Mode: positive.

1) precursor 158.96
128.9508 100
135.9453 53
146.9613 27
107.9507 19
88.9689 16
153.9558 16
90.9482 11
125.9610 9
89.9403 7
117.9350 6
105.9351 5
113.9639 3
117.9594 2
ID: Reads as inorganic or metal-containing ion. Estimated probability 0.80. Eluted at 715 s.

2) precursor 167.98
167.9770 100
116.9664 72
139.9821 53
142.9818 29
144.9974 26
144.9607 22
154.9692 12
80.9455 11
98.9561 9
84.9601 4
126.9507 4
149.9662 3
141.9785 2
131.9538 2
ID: Reads as inorganic or metal-containing ion. Estimated probability 0.80. Eluted at 715 s.

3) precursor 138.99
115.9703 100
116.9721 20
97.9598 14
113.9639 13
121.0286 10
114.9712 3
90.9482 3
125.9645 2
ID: Reads as inorganic or metal-containing ion. This scan alone may not settle the call. Estimated probability 0.78. Eluted at 715 s.

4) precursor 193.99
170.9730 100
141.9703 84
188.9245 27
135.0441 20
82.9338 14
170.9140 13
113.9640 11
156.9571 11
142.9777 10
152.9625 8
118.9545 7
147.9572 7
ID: Reads as inorganic or metal-containing ion. Estimated probability 0.80. Eluted at 716 s.

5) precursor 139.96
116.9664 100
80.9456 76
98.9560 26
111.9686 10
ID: Reads as inorganic or metal-containing ion. Estimated probability 0.80. Eluted at 716 s.

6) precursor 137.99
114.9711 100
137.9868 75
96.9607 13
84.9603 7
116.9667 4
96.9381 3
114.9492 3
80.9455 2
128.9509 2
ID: Reads as inorganic or metal-containing ion. Estimated probability 0.80. Eluted at 716 s.

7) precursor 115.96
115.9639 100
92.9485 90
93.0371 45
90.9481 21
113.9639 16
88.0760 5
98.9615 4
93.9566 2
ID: Reads as inorganic or metal-containing ion. Estimated probability 0.80. Eluted at 716 s.

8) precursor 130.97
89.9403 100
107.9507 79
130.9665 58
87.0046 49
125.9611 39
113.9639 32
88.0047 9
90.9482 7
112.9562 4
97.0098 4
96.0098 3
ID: Reads as inorganic or metal-containing ion. Estimated probability 0.80. Eluted at 716 s.

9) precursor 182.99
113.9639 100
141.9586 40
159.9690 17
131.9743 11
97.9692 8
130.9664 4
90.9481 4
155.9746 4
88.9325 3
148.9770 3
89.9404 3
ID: Reads as inorganic or metal-containing ion. Estimated probability 0.80. Eluted at 718 s.

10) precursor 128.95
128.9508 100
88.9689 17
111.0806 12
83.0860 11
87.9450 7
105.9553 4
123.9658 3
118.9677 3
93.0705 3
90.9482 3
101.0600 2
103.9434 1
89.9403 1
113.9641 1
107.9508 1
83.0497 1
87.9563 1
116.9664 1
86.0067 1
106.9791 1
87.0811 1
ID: Reads as inorganic or metal-containing ion. This scan alone may not settle the call. Estimated probability 0.78. Eluted at 718 s.

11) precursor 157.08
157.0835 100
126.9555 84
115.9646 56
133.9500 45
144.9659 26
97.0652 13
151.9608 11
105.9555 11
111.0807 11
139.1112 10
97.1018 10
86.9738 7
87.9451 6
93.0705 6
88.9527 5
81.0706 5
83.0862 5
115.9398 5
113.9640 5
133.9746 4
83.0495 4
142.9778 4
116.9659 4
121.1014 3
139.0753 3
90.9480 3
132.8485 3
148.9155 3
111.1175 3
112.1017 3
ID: By mass alone: 97.1018 C7H13+, 93.0705 C7H9+, 83.0862 C6H11+, 81.0706 C6H9+. No confident formula. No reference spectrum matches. Eluted at 720 s.

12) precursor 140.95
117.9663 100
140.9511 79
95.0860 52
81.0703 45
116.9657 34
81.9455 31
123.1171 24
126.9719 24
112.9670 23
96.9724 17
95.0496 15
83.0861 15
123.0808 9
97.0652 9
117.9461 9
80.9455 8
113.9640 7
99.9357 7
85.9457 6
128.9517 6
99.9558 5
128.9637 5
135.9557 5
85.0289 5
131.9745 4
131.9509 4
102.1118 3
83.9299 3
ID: Reads as inorganic or metal-containing ion. Estimated probability 0.80. Eluted at 720 s.

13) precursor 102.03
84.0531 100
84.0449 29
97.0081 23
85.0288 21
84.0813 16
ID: By mass alone: 85.0288 C4H5O2+. No confident formula. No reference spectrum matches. Eluted at 720 s.

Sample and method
Sample origin: Streptomyces albus
Instrument: Q Exactive
Preparation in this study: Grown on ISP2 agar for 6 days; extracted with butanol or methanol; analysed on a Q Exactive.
Extract: methanol
Time: 6 days
Strain: ATCC 21838
Medium: ISP2 agar
Title: Streptomyces albus ATCC 21838
